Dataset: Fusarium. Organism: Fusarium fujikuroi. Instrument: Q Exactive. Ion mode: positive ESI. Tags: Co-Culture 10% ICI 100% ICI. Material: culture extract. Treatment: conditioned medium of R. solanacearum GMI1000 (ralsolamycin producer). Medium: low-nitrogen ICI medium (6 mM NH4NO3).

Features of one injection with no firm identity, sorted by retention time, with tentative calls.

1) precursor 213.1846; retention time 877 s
strong (>30%): 73.0658 [C4H9O+ (loss of C9H16O)] 81.0708 [C6H9+ (loss of C7H16O2)]
medium (5-30%): 67.0553 [C5H7+ (loss of C8H18O2)] 101.0604 [C5H9O2+ (loss of C8H16)] 123.1174 [C9H15+ (loss of C4H10O2)] 57.0346 [C3H5O+ (loss of C10H20O)] 211.1445 60.0455 88.0765 86.0972 141.1277 [C9H17O+ (loss of C4H8O)] 55.0554 [C4H7+ (loss of C9H18O2)] 213.1857 [C13H25O2+ (precursor)]
weak (<5%): 83.0862 [C6H11+ (loss of C7H14O2)] 82.0740 171.1130 71.0865 [C5H11+ (loss of C8H14O2)] 149.9406 74.0691 70.0660 95.0864 [C7H11+ (loss of C6H14O2)] 69.0710 57.0710 87.0449 115.0395 124.1209 97.1021 93.0708
Which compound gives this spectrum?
C13H25O2+; most likely C13H24O2 as [M+H]+. No structure assigned. Estimated probability 0.73.
Possible structures for C13H24O2 [M+H]+ (probability): 4,8,10,10-tetramethyl-1,5-dioxaspiro[5.5]undecane, CC1CC(C)(C)CC2(C1)OCCC(C)O2 0.15; CC1C=CCCC1C(C)OC(C)(C)CO 0.03; something else 0.82

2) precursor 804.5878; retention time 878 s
strong (>30%): 117.0550 [C5H9O3+] 135.0810 173.0965 [C12H13O+] 184.0736 159.0654 [C7H11O4+] 71.0866 [C5H11+] 120.9667 164.0083 [C2H8NNaO4P+]
medium (5-30%): 57.0711 134.0969 [C9H12N+] 85.1020 [C6H13+] 325.1797 57.0346 [C3H5O+] 89.0606 457.2373 [C23H38O7P+] 251.1270 [C12H20NaO4+] 641.5884 105.0709 [C8H9+] 67.0554 [C5H7+] 95.0866 [C7H11+] 663.5666 761.5443 [C43H79NaO7P+ (loss of C2H5N)] 209.1178 [C12H17O3+] 233.1179 [C14H17O3+] 191.1077 [C12H15O2+] 81.0710 [C6H9+] 174.1005 86.0610 [C4H8NO+]
What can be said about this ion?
Best ion formula, uncertain: C45H84NNaO7P+. Another ion of the same compound would help confirm this. Estimated probability 0.70.

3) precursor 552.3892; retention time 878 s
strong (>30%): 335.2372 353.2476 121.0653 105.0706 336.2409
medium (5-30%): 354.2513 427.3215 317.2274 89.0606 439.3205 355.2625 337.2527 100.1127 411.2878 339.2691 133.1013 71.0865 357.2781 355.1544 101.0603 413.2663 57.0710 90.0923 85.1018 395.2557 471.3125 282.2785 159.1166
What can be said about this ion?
Best ion formula, uncertain: C31H54NO7+. Another ion of the same compound would help confirm this.

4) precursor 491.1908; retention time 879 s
strong (>30%): 289.0344 [C14H9O7+] 115.0758 [C6H11O2+]
medium (5-30%): 290.0384 100.1129 89.0604 [C4H9O2+] 121.0652 105.0705 [C8H9+] 329.0657 [C17H13O7+ (loss of C8H18O3)] 363.1724 347.0772 [C17H15O8+ (loss of C8H16O2)] 73.0660 [C4H9O+] 87.0450 [C4H7O2+] 71.0864 [C5H11+] 133.0860 [C6H13O3+] 101.0603 [C5H9O2+]
weak (<5%): 118.1229 407.2747 57.0710 [C4H9+] 135.0807 59.0501 141.0912 73.0292 455.2761
What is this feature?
Best ion formula, uncertain: C25H31O10+. Estimated probability 0.64.

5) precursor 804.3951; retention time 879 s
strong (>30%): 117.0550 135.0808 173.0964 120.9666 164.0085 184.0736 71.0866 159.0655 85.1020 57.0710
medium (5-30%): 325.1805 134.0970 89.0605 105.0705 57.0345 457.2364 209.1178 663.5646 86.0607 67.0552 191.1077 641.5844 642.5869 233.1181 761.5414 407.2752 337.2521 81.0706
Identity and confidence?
By mass alone: 134.0970 C9H12N+, 117.0550 C5H9O3+, 105.0705 C8H9+, 89.0605 C4H9O2+, 86.0607 C4H8NO+, 85.1020 C6H13+, 81.0706 C6H9+, 71.0866 C5H11+, 67.0552 C5H7+, 57.0345 C3H5O+. No formula scored well. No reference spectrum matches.

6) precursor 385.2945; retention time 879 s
strong (>30%): 73.0658 [C4H9O+] 279.2321 [C18H31O2+ (loss of C4H10O3)]
medium (5-30%): 95.0864 [C7H11+] 81.0708 [C6H9+] 125.0967 [C8H13O+] 189.1126 [C9H17O4+ (loss of C13H24O)] 109.1018 [C8H13+] 135.1174 [C10H15+] 101.0607 [C5H9O2+] 153.1277 [C10H17O+] 89.0604 97.1022 [C7H13+] 69.0710 [C5H9+] 100.1126 149.1329 [C11H17+] 83.0863 [C6H11+] 121.1017 [C9H13+] 107.0861 [C8H11+] 67.0554 [C5H7+] 123.1177 [C9H15+] 105.0709 [C8H9+] 261.2215 87.0449 [C4H7O2+] 191.1069 [C12H15O2+ (loss of C10H26O3)] 133.1017 [C10H13+] 73.0293 [C3H5O2+] 195.1387 [C12H19O2+ (loss of C10H22O3)] 93.0706 [C7H9+]
Identity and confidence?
Best ion formula, uncertain: C22H41O5+. Estimated probability 0.62.

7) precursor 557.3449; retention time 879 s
strong (>30%): 557.3464 [C31H50NaO7+ (precursor)] 497.3233 [C29H46NaO5+ (loss of C2H4O2)] 87.0449 [C4H7O2+]
medium (5-30%): 100.1129 89.0606 498.3286 59.0503 [C3H7O+] 105.0704 [C8H9+] 101.0606 [C5H9O2+] 417.3354 133.0862 115.0757 [C6H11O2+] 239.1073 [C16H15O2+] 73.0658 [C4H9O+] 211.1127 [C15H15O+] 81.0709 [C6H9+] 95.0867 [C7H11+] 499.3393 [C29H48NaO5+ (loss of C2H2O2)] 71.0866 [C5H11+]
weak (<5%): 213.1284 [C15H17O+] 485.3250 [C28H46NaO5+ (loss of C3H4O2)] 57.0710 [C4H9+] 85.1024 [C6H13+] 83.0865 [C6H11+] 411.2000 469.3309 338.2540 215.0351 [C12H7O4+]
Which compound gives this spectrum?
C31H50NaO7+; most likely C31H50O7 as [M+Na]+. No structure assigned. Estimated probability 0.78.

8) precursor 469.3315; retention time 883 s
strong (>30%): 57.0710 [C4H9+] 87.0449 [C4H7O2+] 113.0601 [C6H9O2+] 380.3881 469.3331 [C30H45O4+ (precursor)] 89.0605 451.4622 100.1130 72.0818 109.1017 [C8H13+] 435.2722 101.0606 [C5H9O2+] 95.0863 [C7H11+] 105.0709 [C8H9+] 135.1172 [C10H15+] 185.0815 [C9H13O4+] 71.0866 [C5H11+] 205.1950 [C15H25+]
medium (5-30%): 173.0965 [C12H13O+] 115.0758 [C6H11O2+] 355.2628 [C24H35O2+ (loss of C6H10O2)] 81.0706 [C6H9+] 121.1017 [C9H13+] 161.0962 [C11H13O+] 149.1326 [C11H17+] 133.0860 452.4632 215.1794 [C16H23+]
Annotation?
Best ion formula, uncertain: C30H45O4+. Estimated probability 0.65.

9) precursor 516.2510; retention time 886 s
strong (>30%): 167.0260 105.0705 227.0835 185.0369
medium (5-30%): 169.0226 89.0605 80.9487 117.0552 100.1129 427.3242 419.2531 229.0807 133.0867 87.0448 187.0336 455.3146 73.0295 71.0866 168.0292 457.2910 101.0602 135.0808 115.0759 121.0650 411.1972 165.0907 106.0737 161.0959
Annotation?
By mass alone: 133.0867 C6H13O3+, 117.0552 C5H9O3+, 115.0759 C6H11O2+, 105.0705 C8H9+, 101.0602 C5H9O2+, 100.1129 C6H14N+, 89.0605 C4H9O2+, 87.0448 C4H7O2+, 73.0295 C3H5O2+, 71.0866 C5H11+. No formula scored well. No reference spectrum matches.

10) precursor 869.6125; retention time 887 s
strong (>30%): 357.2789 [C24H37O2+]
medium (5-30%): 358.2823 397.2711 407.2774 184.0741 339.2686 [C24H35O+]
weak (<5%): 215.1797 [C16H23+] 135.1169 [C10H15+] 321.2568 247.1688 243.2106 135.0812 275.2001 161.1324 195.1373 221.1541
What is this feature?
Best ion formula, uncertain: C52H85O10+. Estimated probability 0.83.

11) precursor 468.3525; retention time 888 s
strong (>30%): 87.0449 [C4H7O2+]
medium (5-30%): 89.0605 [C4H9O2+] 380.3897 115.0758 [C6H11O2+] 451.4632 71.0865 [C5H11+] 57.0710 [C4H9+] 85.1020 [C6H13+] 72.0817 133.0866 [C6H13O3+] 105.0708 [C8H9+] 100.1128 101.0605 [C5H9O2+] 381.3915 73.0657 [C4H9O+] 109.1015 [C8H13+] 452.4643
weak (<5%): 95.0861 [C7H11+] 355.2625 59.0501 [C3H7O+] 113.0600 [C6H9O2+] 81.0708 69.0709 119.0857 135.0810 135.1174
Best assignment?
Best ion formula, uncertain: C23H50NO8+. Estimated probability 0.51.

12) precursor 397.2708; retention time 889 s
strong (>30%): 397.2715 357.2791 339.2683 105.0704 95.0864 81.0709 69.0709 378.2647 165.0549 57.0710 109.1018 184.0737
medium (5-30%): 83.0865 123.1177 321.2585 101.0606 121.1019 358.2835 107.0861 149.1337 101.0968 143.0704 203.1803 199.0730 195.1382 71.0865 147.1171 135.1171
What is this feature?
By mass alone: 149.1337 C11H17+, 147.1171 C11H15+, 135.1171 C10H15+, 123.1177 C9H15+, 121.1019 C9H13+, 109.1018 C8H13+, 107.0861 C8H11+, 105.0704 C8H9+, 101.0968 C6H13O+, 101.0606 C5H9O2+, 95.0864 C7H11+, 83.0865 C6H11+, 81.0709 C6H9+, 71.0865 C5H11+, 69.0709 C5H9+. No formula scored well. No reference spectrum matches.

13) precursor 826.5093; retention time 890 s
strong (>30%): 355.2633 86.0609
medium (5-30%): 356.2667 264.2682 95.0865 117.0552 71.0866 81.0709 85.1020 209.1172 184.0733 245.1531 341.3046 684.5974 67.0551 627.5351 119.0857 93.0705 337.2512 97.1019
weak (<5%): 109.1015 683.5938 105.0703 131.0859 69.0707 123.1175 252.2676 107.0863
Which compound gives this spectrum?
By mass alone: 119.0857 C9H11+, 117.0552 C5H9O3+, 97.1019 C7H13+, 95.0865 C7H11+, 93.0705 C7H9+, 86.0609 C4H8NO+, 85.1020 C6H13+, 81.0709 C6H9+, 71.0866 C5H11+, 67.0551 C5H7+. No formula scored well. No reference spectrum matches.

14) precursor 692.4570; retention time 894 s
strong (>30%): 103.0397 [C4H7O3+] 87.0449 [C4H7O2+] 71.0866 [C5H11+] 89.0607 [C4H9O2+]
medium (5-30%): 291.2324 [C19H31O2+] 247.2053 [C17H27O+] 133.0865 [C6H13O3+] 85.1020 [C6H13+] 100.1129 57.0710 [C4H9+] 121.0654 59.0503 [C3H7O+] 131.0707 [C6H11O3+] 147.0657 [C6H11O4+] 101.0604 [C5H9O2+] 165.0912 [C10H13O2+] 147.0806 [C10H11O+]
weak (<5%): 73.0658 [C4H9O+] 115.0758 [C6H11O2+] 175.0969 69.0708 135.0807 73.0292 209.1173 355.2639 105.0703 83.0864 292.2357
What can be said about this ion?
Tentatively CCCCCCCCCc1ccc(OCCOCCOCCOCCOCCOCCOCCOCCOCCOCC(=O)O)cc1 or a related isomer (C35H62O12, [M+NH4]+). Estimated probability 0.53.
Possible structures for C35H62O12 [M+NH4]+ (probability): CCCCCCCCCc1ccc(OCCOCCOCCOCCOCCOCCOCCOCCOCCOCC(=O)O)cc1 0.42; CCC(C)CCC(CC)c1ccc(OCCOCCOCCOCCOCCOCCOCCOCCOCCOCC(=O)O)cc1 0.06; something else 0.52

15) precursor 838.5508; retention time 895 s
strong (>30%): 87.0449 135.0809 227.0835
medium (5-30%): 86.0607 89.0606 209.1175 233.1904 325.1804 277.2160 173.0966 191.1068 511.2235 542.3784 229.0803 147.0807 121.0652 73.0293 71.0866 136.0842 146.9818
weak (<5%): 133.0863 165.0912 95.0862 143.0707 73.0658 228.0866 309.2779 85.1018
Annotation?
By mass alone: 89.0606 C4H9O2+, 87.0449 C4H7O2+, 86.0607 C4H8NO+, 73.0293 C3H5O2+, 71.0866 C5H11+. No formula scored well. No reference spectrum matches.
